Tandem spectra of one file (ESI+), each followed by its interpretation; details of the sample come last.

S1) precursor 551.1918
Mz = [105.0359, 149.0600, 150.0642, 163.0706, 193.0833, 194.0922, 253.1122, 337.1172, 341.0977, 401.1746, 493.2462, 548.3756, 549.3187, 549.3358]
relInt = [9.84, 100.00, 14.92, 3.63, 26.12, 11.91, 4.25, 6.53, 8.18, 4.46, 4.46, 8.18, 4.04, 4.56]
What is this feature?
Likely formula C30H30O10 ([M+H]+, ion C30H31O10+). A better scan would help confirm this. RT 5.9 min.
Assigned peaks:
149.0600: C9H9O2+
401.1746: C26H25O4+ (loss of C4H6O6)
Possible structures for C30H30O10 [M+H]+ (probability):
O=C(OCCOCCOC(=O)c1ccccc1C(=O)OCCOCCOC(=O)c1ccccc1)c1ccccc1 (in silico) (14%)
something else (86%)

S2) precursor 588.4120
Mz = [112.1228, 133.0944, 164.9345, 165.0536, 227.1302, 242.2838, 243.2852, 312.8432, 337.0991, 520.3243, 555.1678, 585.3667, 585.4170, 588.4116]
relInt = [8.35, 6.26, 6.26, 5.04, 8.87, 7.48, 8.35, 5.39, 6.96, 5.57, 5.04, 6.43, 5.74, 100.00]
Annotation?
Tentative composition C30H55N5NaO5+. Another ion of the same compound would help confirm this. RT 5.9 min.

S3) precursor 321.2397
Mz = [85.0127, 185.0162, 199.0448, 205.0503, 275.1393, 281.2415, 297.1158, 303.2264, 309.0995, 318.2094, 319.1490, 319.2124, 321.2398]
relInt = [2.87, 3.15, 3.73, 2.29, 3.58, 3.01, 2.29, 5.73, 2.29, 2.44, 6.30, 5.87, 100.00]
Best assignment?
Tentative composition C18H34NaO3+. A better scan would help confirm this. RT 5.9 min.

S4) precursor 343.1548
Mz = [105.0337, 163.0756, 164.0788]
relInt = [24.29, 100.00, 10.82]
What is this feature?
[M+H]+ of C20H22O5; probably Di(propylene glycol) dibenzoate, CC(COCC(C)OC(=O)c1ccccc1)OC(=O)c1ccccc1 or a near isomer. Likely class: Benzene and substituted derivatives. RT 6.0 min.
Assigned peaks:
105.0337: C7H5O+
163.0756: C10H11O2+ (loss of C10H12O3)
Possible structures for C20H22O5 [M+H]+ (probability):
Di(propylene glycol) dibenzoate, CC(COCC(C)OC(=O)c1ccccc1)OC(=O)c1ccccc1 (34%)
2-(2-benzoyloxypropoxy)propyl benzoate, CC(COC(=O)c1ccccc1)OCC(C)OC(=O)c1ccccc1 (11%)
3-(3-benzoyloxypropoxy)propyl benzoate, O=C(OCCCOCCCOC(=O)c1ccccc1)c1ccccc1 (10%)
2-(1-benzoyloxypropan-2-yloxy)propyl benzoate, CC(COC(=O)c1ccccc1)OC(C)COC(=O)c1ccccc1 (9%)
something else (36%)

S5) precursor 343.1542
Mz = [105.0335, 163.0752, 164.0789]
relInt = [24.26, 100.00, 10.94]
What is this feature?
[M+H]+ of C20H22O5; probably Di(propylene glycol) dibenzoate, CC(COCC(C)OC(=O)c1ccccc1)OC(=O)c1ccccc1 or a near isomer. Likely class: Benzene and substituted derivatives. RT 6.0 min.
Assigned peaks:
105.0335: C7H5O+
163.0752: C10H11O2+ (loss of C10H12O3)
Possible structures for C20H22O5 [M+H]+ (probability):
Di(propylene glycol) dibenzoate, CC(COCC(C)OC(=O)c1ccccc1)OC(=O)c1ccccc1 (34%)
2-(2-benzoyloxypropoxy)propyl benzoate, CC(COC(=O)c1ccccc1)OCC(C)OC(=O)c1ccccc1 (11%)
3-(3-benzoyloxypropoxy)propyl benzoate, O=C(OCCCOCCCOC(=O)c1ccccc1)c1ccccc1 (10%)
2-(1-benzoyloxypropan-2-yloxy)propyl benzoate, CC(COC(=O)c1ccccc1)OC(C)COC(=O)c1ccccc1 (9%)
something else (36%)

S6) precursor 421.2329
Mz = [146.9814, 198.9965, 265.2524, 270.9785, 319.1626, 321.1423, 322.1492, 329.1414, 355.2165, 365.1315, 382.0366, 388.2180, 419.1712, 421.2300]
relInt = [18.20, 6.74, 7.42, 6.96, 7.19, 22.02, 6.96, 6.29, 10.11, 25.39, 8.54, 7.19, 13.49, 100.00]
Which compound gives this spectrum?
Tentative composition C18H39NaO7P+. RT 6.0 min.

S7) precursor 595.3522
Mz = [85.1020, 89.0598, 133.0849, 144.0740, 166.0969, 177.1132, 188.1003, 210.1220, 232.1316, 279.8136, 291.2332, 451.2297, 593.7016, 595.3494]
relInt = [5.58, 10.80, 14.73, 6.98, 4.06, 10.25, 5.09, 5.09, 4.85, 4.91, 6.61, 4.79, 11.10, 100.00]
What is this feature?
Fragments with one fitting formula: 166.0969 C8H12N3O+, 89.0598 C4H9O2+, 85.1020 C6H13+. Commonly read as 89.0598 (polyethylene glycol unit), though other structures fit. RT 6.1 min.

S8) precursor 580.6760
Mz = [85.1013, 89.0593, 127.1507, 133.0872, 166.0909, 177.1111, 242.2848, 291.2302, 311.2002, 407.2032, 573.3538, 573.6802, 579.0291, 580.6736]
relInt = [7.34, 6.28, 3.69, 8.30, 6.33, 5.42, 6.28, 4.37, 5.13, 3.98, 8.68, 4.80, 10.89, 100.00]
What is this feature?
Fragments with one fitting formula: 89.0593 C4H9O2+, 85.1013 C6H13+. Commonly read as 89.0593 (polyethylene glycol unit), though other structures fit. RT 6.1 min.

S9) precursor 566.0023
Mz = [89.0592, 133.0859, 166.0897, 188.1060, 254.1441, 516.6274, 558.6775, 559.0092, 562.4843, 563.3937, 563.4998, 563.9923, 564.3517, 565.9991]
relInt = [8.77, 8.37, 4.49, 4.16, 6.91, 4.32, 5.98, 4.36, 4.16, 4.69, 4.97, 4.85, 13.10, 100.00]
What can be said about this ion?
Fragments with one fitting formula: 133.0859 C6H13O3+, 89.0592 C4H9O2+. Commonly read as 133.0859 (polyethylene glycol unit), 89.0592 (polyethylene glycol unit), though other structures fit. RT 6.1 min.

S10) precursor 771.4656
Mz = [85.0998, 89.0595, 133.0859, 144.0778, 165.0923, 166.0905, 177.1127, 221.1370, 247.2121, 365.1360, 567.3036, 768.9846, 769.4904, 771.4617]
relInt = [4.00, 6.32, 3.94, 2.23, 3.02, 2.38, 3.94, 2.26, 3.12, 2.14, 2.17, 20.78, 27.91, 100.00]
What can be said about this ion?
Fragments with one fitting formula: 133.0859 C6H13O3+, 89.0595 C4H9O2+. Commonly read as 89.0595 (polyethylene glycol unit), though other structures fit. RT 6.1 min.

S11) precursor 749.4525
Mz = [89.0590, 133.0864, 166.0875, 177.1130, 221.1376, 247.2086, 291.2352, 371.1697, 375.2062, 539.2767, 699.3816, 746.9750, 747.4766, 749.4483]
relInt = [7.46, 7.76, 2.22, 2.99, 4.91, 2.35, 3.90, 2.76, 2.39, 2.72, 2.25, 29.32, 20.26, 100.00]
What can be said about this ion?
Fragments with one fitting formula: 133.0864 C6H13O3+, 89.0590 C4H9O2+. Commonly read as 133.0864 (polyethylene glycol unit), 89.0590 (polyethylene glycol unit), though other structures fit. RT 6.1 min.

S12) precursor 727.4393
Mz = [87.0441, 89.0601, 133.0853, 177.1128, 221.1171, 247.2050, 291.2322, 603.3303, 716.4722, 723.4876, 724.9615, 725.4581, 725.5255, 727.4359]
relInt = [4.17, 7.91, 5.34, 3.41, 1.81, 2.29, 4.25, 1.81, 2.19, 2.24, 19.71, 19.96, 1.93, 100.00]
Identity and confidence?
Fragments with one fitting formula: 89.0601 C4H9O2+, 87.0441 C4H7O2+. Commonly read as 89.0601 (polyethylene glycol unit), though other structures fit. RT 6.1 min.

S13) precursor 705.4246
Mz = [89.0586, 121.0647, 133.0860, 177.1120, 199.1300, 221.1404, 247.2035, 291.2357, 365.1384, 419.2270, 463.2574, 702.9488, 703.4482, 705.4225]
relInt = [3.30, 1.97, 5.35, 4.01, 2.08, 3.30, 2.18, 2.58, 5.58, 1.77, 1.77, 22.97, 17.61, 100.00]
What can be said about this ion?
Fragments with one fitting formula: 133.0860 C6H13O3+, 121.0647 C8H9O+. Commonly read as 133.0860 (polyethylene glycol unit), though other structures fit. RT 6.1 min.

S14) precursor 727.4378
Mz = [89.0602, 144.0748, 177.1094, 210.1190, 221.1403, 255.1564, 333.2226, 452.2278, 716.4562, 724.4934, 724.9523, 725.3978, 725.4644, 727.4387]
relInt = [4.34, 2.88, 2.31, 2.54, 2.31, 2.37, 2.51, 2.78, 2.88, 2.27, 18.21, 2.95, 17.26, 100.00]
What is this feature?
Fragments with one fitting formula: 89.0602 C4H9O2+. Commonly read as 89.0602 (polyethylene glycol unit), though other structures fit. RT 6.1 min.

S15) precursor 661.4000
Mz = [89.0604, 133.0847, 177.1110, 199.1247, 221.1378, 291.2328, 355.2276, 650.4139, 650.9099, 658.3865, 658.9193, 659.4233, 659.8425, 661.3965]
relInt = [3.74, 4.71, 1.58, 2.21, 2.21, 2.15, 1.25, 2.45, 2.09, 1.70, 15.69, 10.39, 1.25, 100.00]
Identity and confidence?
Fragments with one fitting formula: 89.0604 C4H9O2+. Commonly read as 89.0604 (polyethylene glycol unit), though other structures fit. RT 6.1 min.

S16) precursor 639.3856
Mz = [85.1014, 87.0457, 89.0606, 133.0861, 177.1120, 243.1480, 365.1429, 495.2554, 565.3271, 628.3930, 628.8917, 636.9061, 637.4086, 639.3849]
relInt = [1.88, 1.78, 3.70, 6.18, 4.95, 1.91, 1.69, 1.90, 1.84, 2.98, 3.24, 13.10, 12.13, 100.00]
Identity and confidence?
Fragments with one fitting formula: 133.0861 C6H13O3+, 85.1014 C6H13+. Commonly read as 133.0861 (polyethylene glycol unit), though other structures fit. RT 6.2 min.

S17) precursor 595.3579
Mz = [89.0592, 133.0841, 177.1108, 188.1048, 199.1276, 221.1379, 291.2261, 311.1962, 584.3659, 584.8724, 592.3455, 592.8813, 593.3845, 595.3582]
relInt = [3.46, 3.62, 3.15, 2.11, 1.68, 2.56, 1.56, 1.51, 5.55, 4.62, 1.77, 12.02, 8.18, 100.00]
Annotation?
Fragments with one fitting formula: 89.0592 C4H9O2+. Commonly read as 89.0592 (polyethylene glycol unit), though other structures fit. RT 6.2 min.

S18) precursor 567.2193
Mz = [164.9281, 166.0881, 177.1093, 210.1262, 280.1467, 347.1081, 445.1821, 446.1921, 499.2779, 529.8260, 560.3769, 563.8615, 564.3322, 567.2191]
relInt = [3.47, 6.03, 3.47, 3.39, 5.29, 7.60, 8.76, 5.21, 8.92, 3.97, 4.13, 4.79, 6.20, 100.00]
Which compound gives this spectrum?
Tentative composition C29H36NaO10+. RT 6.2 min.

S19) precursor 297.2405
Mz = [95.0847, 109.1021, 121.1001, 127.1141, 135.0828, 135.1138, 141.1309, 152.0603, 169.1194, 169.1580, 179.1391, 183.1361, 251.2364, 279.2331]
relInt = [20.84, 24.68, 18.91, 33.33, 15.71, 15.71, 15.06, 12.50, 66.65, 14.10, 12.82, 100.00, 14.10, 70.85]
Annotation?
Tentative composition C18H33O3+. A better scan would help confirm this. RT 6.2 min.

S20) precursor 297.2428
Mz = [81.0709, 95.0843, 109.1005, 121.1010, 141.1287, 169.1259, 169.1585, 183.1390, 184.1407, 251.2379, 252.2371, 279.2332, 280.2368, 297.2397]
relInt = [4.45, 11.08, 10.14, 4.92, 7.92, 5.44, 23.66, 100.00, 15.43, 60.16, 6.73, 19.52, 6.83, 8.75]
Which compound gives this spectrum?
Tentative composition C18H33O3+. A better scan would help confirm this. RT 6.3 min.

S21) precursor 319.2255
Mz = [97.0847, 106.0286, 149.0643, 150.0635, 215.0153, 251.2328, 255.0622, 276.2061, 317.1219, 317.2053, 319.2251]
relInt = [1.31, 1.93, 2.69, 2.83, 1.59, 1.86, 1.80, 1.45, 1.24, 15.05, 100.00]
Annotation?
The ion is C18H32NaO3+. Another ion of the same compound would help confirm this. RT 6.3 min.

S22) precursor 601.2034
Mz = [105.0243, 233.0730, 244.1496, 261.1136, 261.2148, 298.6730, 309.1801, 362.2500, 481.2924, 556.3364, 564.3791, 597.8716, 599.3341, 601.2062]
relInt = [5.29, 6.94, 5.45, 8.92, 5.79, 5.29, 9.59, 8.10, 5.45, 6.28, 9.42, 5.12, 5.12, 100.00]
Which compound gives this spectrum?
Tentative composition C32H34NaO10+. A better scan would help confirm this. RT 6.3 min.

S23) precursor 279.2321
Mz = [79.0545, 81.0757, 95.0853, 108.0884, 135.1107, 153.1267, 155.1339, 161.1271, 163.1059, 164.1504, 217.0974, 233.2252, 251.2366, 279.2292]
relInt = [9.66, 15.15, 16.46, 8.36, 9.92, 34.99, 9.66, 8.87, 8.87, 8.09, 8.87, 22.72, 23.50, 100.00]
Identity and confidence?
Neutral losses: CO to 251.2366. Tentative formulas, best first: C18H31O2+ 0.72. Under C18H31O2+: peaks explained: 251.2366 C17H31O+, 233.2252 C17H29+, 153.1267 C10H17O+, 95.0853 C7H11+, 79.0545 C6H7+. RT 6.3 min.

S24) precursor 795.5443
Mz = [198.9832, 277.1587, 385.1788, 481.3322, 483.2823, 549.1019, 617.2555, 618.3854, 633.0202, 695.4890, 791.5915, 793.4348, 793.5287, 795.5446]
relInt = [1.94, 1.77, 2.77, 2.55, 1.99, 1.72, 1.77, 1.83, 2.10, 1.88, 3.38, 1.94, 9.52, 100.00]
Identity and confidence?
Tentative composition C39H80NaO14+. Another ion of the same compound would help confirm this. RT 6.3 min.

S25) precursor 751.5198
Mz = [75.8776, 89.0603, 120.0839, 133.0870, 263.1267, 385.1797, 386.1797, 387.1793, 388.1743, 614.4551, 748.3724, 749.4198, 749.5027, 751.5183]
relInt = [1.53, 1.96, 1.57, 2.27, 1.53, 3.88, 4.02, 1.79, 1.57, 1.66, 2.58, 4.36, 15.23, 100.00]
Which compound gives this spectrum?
Tentative composition C37H76NaO13+. Another ion of the same compound would help confirm this. RT 6.3 min.

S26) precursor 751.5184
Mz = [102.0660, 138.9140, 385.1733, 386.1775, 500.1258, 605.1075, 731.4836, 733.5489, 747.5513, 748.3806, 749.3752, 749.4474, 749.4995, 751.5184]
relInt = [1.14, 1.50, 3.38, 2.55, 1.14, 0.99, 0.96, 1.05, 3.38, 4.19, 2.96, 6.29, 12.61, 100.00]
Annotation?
Tentative composition C37H76NaO13+. Another ion of the same compound would help confirm this. RT 6.3 min.

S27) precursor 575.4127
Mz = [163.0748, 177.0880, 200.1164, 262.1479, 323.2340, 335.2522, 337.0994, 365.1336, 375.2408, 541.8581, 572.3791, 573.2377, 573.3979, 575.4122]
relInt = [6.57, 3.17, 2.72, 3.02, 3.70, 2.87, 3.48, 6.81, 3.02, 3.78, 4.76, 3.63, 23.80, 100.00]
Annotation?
Tentative composition C29H60NaO9+. Another ion of the same compound would help confirm this. RT 6.3 min.

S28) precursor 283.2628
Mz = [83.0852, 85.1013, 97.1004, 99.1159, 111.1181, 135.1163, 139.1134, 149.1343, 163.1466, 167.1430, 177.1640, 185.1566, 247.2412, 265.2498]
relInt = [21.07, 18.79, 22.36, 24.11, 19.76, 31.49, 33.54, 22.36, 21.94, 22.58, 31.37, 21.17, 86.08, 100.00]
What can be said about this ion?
The ion is C18H35O2+. A better scan would help confirm this. RT 6.3 min.
Assigned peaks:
83.0852: C6H11+
85.1013: C6H13+ (loss of C12H22O2)
97.1004: C7H13+ (loss of C11H22O2)
99.1159: C7H15+ (loss of C11H20O2)
135.1163: C10H15+ (loss of C8H20O2)
167.1430: C11H19O+ (loss of C7H16O)
247.2412: C18H31+ (loss of 2 H2O)

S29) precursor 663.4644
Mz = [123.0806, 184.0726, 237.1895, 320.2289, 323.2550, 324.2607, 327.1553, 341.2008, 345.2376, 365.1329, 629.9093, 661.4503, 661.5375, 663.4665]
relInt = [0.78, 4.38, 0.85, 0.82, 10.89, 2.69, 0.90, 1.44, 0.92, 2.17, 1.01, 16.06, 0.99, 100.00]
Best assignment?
Tentative composition C33H68NaO11+. Another ion of the same compound would help confirm this. RT 6.3 min.

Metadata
Species: Homo sapiens
Instrument: maXis
Preparation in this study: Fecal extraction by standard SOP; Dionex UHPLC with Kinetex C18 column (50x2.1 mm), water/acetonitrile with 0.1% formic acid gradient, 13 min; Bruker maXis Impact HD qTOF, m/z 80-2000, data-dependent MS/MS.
Run details: material: feces
Study: Danone fermentation study
Accession: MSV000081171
